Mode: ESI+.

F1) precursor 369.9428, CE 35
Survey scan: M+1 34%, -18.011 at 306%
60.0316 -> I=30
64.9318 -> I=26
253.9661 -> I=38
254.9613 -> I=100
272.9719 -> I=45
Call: Reads as inorganic or metal-containing ion. Confidence 0.65. Observed at 879 s.

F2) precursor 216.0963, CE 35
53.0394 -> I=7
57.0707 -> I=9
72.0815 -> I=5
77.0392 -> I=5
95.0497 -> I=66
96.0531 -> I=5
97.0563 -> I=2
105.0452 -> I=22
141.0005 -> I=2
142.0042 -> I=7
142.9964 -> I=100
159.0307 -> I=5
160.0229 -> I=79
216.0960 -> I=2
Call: No annotation. The spectrum may be mixed. Observed at 886 s.

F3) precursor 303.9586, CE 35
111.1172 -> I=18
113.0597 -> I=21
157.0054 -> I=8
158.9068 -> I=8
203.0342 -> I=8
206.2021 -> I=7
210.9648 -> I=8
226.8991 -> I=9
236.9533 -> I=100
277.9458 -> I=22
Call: Reads as inorganic or metal-containing ion. Confidence 0.80. Observed at 940 s.

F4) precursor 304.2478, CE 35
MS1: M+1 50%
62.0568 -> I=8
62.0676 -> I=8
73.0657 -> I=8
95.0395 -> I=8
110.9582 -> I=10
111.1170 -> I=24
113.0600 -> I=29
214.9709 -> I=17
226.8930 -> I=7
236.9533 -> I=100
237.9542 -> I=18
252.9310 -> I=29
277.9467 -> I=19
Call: By mass alone: 111.1170 C8H15+. Observed at 947 s.

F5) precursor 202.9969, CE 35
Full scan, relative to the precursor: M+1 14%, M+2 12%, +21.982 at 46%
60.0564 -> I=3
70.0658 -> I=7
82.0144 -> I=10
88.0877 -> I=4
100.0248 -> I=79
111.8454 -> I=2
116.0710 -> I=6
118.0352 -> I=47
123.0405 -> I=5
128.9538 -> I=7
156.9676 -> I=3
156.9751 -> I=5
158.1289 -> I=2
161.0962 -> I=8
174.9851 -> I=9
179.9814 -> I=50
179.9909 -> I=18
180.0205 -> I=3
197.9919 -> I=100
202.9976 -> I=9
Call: Probably not a sample metabolite as such: magnesium adduct ion, MgC4H7N2O4S+. Confidence 0.50. Observed at 958 s.

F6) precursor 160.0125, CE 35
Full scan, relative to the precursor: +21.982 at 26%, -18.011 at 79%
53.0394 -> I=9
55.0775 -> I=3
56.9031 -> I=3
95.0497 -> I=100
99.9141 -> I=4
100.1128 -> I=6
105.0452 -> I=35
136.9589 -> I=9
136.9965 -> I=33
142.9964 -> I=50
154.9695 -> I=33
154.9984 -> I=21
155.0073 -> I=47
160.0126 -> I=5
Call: Unknown. Observed at 1018 s.

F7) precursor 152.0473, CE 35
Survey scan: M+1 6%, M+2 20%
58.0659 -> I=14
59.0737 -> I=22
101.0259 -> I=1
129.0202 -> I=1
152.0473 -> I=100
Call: Ion C6H11KNO+, likely [M+K]+ of C6H11NO; structure open. Another ion of the same compound would help confirm this. Confidence 0.74. Observed at 1074 s.
Peaks: 58.0659: C3H8N+ (C3H3KO lost) | 152.0473: precursor

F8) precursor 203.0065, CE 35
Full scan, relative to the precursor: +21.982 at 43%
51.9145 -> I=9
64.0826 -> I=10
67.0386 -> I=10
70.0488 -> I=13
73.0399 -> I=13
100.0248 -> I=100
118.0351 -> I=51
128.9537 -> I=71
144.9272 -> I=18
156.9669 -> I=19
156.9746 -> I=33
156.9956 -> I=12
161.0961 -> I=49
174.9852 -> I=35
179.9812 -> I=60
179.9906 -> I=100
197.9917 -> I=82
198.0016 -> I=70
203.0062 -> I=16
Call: No confident match or formula. Observed at 1082 s.

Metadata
MS platform: Q Exactive
Preparation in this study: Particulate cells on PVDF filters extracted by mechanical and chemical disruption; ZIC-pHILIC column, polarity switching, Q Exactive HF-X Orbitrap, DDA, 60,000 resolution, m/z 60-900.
Material: marine particulate matter on filter
Treatment: 13C7,15N-labelled homarine
Setting: Puget Sound seawater, 8 m depth, summer
Time: 0 hours
Dose: 90 nM
Latitude and longitude as deposited: 48.15 N, 123.01 W
Method: HILIC positive mode DDA
Title: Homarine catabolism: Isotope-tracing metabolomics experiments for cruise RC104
